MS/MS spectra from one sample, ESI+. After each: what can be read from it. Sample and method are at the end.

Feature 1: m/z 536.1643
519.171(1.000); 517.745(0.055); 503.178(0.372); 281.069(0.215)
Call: Likely siloxane background ion. A better scan would help confirm this. (p = 0.93). Observed at 43.7 min.

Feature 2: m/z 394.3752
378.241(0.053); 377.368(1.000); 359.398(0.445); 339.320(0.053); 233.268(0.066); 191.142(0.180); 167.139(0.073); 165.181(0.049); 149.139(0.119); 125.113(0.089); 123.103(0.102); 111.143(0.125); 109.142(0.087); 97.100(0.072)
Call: Tentative composition C26H49O2+. The selected precursor is its M+1 isotope peak. Observed at 43.7 min.

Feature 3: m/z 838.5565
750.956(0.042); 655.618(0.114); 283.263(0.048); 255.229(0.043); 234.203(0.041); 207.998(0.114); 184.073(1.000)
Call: Probably PS 40:5, C46H80NO10P, as [M+H]+. (p = 0.90). Observed at 43.9 min.
Peaks: m/z 283.263 C18H35O2+ | m/z 184.073 C5H15NO4P+

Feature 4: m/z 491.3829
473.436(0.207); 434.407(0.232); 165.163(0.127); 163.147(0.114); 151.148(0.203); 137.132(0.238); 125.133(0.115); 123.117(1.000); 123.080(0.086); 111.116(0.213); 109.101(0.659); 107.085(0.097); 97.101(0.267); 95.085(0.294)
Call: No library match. Candidate ion formulas, none certain: C29H51N2O4+, score 0.53. Under C29H51N2O4+: assigned ions: 165.163 C12H21+, 163.147 C12H19+, 151.148 C11H19+, 137.132 C10H17+, 125.133 C9H17+, 123.117 C9H15+, 123.080 C8H11O+, 111.116 C8H15+, 109.101 C8H13+, 107.085 C8H11+, 97.101 C7H13+, 95.085 C7H11+. Observed at 43.9 min.

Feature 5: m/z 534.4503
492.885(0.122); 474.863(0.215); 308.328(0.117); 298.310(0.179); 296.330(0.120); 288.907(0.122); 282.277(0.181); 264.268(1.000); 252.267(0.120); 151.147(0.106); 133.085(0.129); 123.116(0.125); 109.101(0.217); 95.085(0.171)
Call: C33H60NO4+; most likely C33H59NO4 as [M+H]+. No structure assigned. (p = 0.80). Observed at 44.0 min.
Peaks: m/z 298.310 C19H40NO+ | m/z 296.330 C20H42N+ | m/z 282.277 C18H36NO+ | m/z 264.268 C18H34N+ | m/z 252.267 C17H34N+ | m/z 151.147 C11H19+ | m/z 123.116 C9H15+ | m/z 109.101 C8H13+ | m/z 95.085 C7H11+
Candidates for C33H59NO4 [M+H]+, with the chance of each: CCCCCCCCCCCCCCC(O)C(O)C(CO)NC(=O)CCCCCCCCc1ccccc1 (in silico), p=15% | not listed, p=85%

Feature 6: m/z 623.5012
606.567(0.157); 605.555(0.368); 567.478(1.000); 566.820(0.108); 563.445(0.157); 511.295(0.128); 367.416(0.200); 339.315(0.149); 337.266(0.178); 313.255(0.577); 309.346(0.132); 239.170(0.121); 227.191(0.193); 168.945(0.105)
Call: Ion formula C41H67O4+; adduct and structure open. A better scan would help confirm this. Observed at 44.1 min.

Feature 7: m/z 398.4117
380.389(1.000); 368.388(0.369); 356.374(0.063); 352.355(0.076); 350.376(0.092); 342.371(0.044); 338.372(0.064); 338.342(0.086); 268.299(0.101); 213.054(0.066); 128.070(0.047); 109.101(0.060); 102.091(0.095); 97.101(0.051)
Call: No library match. No confident formula. Small ions: 109.101 C8H13+, 102.091 C5H12NO+, 97.101 C7H13+. Observed at 44.1 min.

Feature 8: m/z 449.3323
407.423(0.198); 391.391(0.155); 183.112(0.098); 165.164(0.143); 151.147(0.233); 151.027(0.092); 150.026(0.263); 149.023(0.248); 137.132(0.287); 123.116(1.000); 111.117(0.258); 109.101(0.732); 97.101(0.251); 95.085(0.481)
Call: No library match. Candidate ion formulas, none certain: C21H45N4O6+, score 0.10. Small ions: 151.147 C11H19+, 137.132 C10H17+, 123.116 C9H15+, 111.117 C8H15+, 109.101 C8H13+, 97.101 C7H13+, 95.085 C7H11+. Observed at 44.1 min.

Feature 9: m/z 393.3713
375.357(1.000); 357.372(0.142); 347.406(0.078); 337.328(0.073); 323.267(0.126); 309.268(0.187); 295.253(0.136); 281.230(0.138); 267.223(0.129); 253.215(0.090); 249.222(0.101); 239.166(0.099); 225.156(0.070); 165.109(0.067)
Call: Tentative composition C26H49O2+. Observed at 44.5 min.

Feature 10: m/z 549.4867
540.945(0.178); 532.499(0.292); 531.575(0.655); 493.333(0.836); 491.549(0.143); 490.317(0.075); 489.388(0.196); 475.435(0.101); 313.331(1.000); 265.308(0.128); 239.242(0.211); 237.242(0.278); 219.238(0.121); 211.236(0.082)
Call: Ion formula C35H65O4+; adduct and structure open. A better scan would help confirm this. Some main peaks are unassigned, so the spectrum may be mixed. Observed at 44.6 min.

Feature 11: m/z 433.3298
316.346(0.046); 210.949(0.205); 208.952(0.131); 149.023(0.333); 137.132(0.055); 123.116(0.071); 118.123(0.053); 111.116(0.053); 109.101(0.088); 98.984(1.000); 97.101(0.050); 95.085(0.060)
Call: Tentative composition C27H45O4+. A better scan would help confirm this. Observed at 44.6 min.

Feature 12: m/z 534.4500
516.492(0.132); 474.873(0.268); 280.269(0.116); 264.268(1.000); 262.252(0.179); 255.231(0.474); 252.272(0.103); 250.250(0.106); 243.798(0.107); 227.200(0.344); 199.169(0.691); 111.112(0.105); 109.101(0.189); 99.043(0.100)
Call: Tentative composition C33H60NO4+. (p = 0.58). Observed at 45.0 min.
Peaks: m/z 264.268 C18H34N+ | m/z 262.252 C18H32N+ | m/z 255.231 C16H31O2+ | m/z 227.200 C14H27O2+ | m/z 199.169 C12H23O2+ | m/z 109.101 C8H13+ | m/z 99.043 C5H7O2+

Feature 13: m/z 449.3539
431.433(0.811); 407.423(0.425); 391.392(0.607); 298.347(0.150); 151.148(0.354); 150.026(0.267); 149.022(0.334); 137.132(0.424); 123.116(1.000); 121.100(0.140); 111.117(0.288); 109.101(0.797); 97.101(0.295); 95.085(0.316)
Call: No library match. No confident formula. Small ions: 151.148 C11H19+, 137.132 C10H17+, 123.116 C9H15+, 111.117 C8H15+, 109.101 C8H13+, 97.101 C7H13+, 95.085 C7H11+. Observed at 45.1 min.

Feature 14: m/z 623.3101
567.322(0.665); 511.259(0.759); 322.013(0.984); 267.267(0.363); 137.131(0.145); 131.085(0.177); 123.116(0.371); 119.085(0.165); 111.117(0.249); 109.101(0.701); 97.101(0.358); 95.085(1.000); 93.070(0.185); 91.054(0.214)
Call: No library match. No confident formula. Small ions: 137.131 C10H17+, 131.085 C10H11+, 123.116 C9H15+, 119.085 C9H11+, 111.117 C8H15+, 109.101 C8H13+, 97.101 C7H13+, 95.085 C7H11+, 93.070 C7H9+, 91.054 C7H7+. Often a marker: 91.054 (benzyl or tropylium); isomers are possible. Observed at 45.6 min.

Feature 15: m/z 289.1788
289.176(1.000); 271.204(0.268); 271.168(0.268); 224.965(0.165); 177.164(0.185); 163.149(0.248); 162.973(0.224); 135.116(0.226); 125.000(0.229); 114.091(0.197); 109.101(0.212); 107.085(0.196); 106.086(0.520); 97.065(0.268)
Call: C18H25O3+; most likely C18H24O3 as [M+H]+. No structure assigned. Observed at 45.7 min.

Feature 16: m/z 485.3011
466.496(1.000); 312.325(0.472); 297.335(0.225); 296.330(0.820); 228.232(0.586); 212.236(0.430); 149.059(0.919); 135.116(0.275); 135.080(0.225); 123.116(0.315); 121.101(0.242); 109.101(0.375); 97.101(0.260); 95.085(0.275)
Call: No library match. No confident formula. Small ions: 135.116 C10H15+, 135.080 C9H11O+, 123.116 C9H15+, 121.101 C9H13+, 109.101 C8H13+, 97.101 C7H13+, 95.085 C7H11+. Observed at 45.8 min.

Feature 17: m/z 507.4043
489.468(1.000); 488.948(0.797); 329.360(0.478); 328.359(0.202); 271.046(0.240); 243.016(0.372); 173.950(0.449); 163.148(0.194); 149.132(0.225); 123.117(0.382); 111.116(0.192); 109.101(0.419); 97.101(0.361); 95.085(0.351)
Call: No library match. No confident formula. Small ions: 163.148 C12H19+, 149.132 C11H17+, 123.117 C9H15+, 111.116 C8H15+, 109.101 C8H13+, 97.101 C7H13+, 95.085 C7H11+. Observed at 45.9 min.

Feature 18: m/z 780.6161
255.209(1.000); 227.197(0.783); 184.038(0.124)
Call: C42H86NO11+; most likely C42H82O11 as [M+NH4]+. No structure assigned. Class: Glycerolipids. A better scan would help confirm this. (p = 0.90). Observed at 45.9 min.
Peaks: m/z 255.209 C19H27+
Candidates for C42H82O11 [M+NH4]+, with the chance of each: CCCCCCCCCCCCCC(=O)OCCOCCOCCOCCOCCOCCOCCOCCOC(=O)CCCCCCCCCCC (in silico), p=17% | not listed, p=83%

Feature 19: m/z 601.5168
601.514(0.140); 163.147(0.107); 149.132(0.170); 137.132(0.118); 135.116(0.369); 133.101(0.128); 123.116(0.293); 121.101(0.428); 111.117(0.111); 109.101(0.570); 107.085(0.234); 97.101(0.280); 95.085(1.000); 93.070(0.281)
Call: C39H69O4+; most likely C39H70O5 as [M+H-H2O]+. No structure assigned. (p = 0.83). Observed at 45.9 min.
Peaks: m/z 601.514 precursor | m/z 163.147 C12H19+ | m/z 149.132 C11H17+ | m/z 137.132 C10H17+ | m/z 135.116 C10H15+ | m/z 133.101 C10H13+ | m/z 123.116 C9H15+ | m/z 121.101 C9H13+ | m/z 111.117 C8H15+ | m/z 109.101 C8H13+ | m/z 107.085 C8H11+ | m/z 97.101 C7H13+ | m/z 95.085 C7H11+ | m/z 93.070 C7H9+

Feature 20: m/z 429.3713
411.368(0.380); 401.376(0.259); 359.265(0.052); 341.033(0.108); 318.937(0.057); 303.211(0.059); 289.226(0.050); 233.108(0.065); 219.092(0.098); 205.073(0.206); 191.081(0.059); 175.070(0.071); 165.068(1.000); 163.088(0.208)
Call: Tentative composition C27H50NaO2+. This ion alone may not settle the call. Observed at 46.0 min.

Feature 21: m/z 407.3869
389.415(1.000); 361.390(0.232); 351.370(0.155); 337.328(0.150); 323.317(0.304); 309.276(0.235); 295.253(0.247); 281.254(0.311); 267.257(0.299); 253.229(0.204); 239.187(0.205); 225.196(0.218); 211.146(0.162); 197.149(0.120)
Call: Ion formula C27H51O2+; adduct and structure open. A better scan would help confirm this. Some main peaks are unassigned, so the spectrum may be mixed. Observed at 46.0 min.

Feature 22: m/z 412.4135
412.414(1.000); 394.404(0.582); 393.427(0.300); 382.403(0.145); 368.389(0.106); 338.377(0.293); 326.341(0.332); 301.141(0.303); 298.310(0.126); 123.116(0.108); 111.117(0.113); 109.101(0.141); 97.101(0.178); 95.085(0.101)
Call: Tentative composition C26H54NO2+. This ion alone may not settle the call. (p = 0.56). Observed at 46.1 min.
Peaks: m/z 412.414 precursor | m/z 394.404 C26H52NO+ loss of H2O | m/z 382.403 C25H52NO+ loss of CH2O | m/z 368.389 C24H50NO+ loss of C2H4O | m/z 338.377 C23H48N+ loss of C3H6O2 | m/z 326.341 C21H44NO+ loss of C5H10O | m/z 298.310 C19H40NO+ loss of C7H14O | m/z 123.116 C9H15+ | m/z 111.117 C8H15+ | m/z 109.101 C8H13+ | m/z 97.101 C7H13+ | m/z 95.085 C7H11+

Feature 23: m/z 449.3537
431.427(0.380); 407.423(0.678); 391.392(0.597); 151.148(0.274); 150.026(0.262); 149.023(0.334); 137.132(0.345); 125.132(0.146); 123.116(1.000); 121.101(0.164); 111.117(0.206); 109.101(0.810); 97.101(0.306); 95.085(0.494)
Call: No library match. No confident formula. Small ions: 151.148 C11H19+, 137.132 C10H17+, 125.132 C9H17+, 123.116 C9H15+, 121.101 C9H13+, 111.117 C8H15+, 109.101 C8H13+, 97.101 C7H13+, 95.085 C7H11+. Observed at 46.2 min.

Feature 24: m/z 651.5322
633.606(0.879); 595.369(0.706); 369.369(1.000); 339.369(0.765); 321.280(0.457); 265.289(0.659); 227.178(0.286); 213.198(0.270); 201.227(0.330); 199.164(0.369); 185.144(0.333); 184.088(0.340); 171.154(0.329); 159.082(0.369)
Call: Ion formula C43H71O4+; adduct and structure open. A better scan would help confirm this. Some main peaks are unassigned, so the spectrum may be mixed. Observed at 46.3 min.

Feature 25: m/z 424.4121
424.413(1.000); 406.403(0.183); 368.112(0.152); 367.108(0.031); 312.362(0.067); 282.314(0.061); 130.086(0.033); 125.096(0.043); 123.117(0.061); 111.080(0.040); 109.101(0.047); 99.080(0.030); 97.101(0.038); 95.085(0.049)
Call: Tentative composition C27H54NO2+. This ion alone may not settle the call. (p = 0.58). Observed at 46.7 min.
Peaks: m/z 424.413 precursor | m/z 406.403 C27H52NO+ loss of H2O | m/z 312.362 C21H46N+ loss of C6H8O2 | m/z 282.314 C19H40N+ loss of C8H14O2 | m/z 125.096 C8H13O+ | m/z 123.117 C9H15+ | m/z 111.080 C7H11O+ | m/z 109.101 C8H13+ | m/z 99.080 C6H11O+ | m/z 97.101 C7H13+ | m/z 95.085 C7H11+

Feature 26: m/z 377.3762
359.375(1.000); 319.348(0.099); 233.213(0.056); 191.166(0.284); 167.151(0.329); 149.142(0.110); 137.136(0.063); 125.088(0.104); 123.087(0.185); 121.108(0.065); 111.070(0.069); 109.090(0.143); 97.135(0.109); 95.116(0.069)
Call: Tentative composition C26H49O+. A better scan would help confirm this. Some main peaks are unassigned, so the spectrum may be mixed. Observed at 46.7 min.

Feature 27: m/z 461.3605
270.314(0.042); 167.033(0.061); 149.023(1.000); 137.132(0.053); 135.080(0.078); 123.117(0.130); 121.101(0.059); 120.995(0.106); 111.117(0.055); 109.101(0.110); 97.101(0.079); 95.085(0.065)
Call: C29H49O4+; most likely C29H48O4 as [M+H]+. No structure assigned. A better scan would help confirm this. (p = 0.73). Observed at 46.8 min.
Peaks: m/z 167.033 C8H7O4+ | m/z 149.023 C8H5O3+ | m/z 137.132 C10H17+ | m/z 135.080 C9H11O+ | m/z 123.117 C9H15+ | m/z 121.101 C9H13+ | m/z 111.117 C8H15+ | m/z 109.101 C8H13+ | m/z 97.101 C7H13+ | m/z 95.085 C7H11+
Candidates for C29H48O4 [M+H]+, with the chance of each: 1-O-decyl 2-O-undecyl benzene-1,2-dicarboxylate, CCCCCCCCCCCOC(=O)c1ccccc1C(=O)OCCCCCCCCCC, p=15% | 1-O-decyl 2-O-(9-methyldecyl) benzene-1,2-dicarboxylate, CCCCCCCCCCOC(=O)c1ccccc1C(=O)OCCCCCCCCC(C)C, p=7% | 2-O-(8-methylnonyl) 1-O-undecyl benzene-1,2-dicarboxylate, CCCCCCCCCCCOC(=O)c1ccccc1C(=O)OCCCCCCCC(C)C, p=3% | not listed, p=75%

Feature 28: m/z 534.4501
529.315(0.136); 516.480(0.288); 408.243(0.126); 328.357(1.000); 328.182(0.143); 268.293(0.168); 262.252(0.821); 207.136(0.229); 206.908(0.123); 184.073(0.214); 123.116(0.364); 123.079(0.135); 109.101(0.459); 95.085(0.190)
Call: Tentative composition C33H60NO4+. (p = 0.80). Observed at 47.0 min.
Peaks: m/z 328.357 C21H46NO+ | m/z 262.252 C18H32N+ | m/z 207.136 C13H19O2+ | m/z 184.073 C9H12O4+• | m/z 123.116 C9H15+ | m/z 123.079 C8H11O+ | m/z 109.101 C8H13+ | m/z 95.085 C7H11+

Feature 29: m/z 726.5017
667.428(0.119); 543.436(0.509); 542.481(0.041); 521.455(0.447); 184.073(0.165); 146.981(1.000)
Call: C38H74NNaO8P+; most likely C38H74NO8P as [M+Na]+. No structure assigned. Class: Glycerophospholipids. (p = 0.87). Observed at 47.0 min.
Peaks: m/z 667.428 C35H65NaO8P+ loss of C3H9N | m/z 543.436 C33H60NaO4+ loss of C5H14NO4P | m/z 146.981 C2H5NaO4P+

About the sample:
Organism: Homo sapiens
Acquired on: LTQ Orbitrap Velos
Sample: treatment: mock infection (control); method: lipidomics LC-MS/MS, HSST3 column, positive mode; material: primary lung fibroblasts; time: 24 h
Data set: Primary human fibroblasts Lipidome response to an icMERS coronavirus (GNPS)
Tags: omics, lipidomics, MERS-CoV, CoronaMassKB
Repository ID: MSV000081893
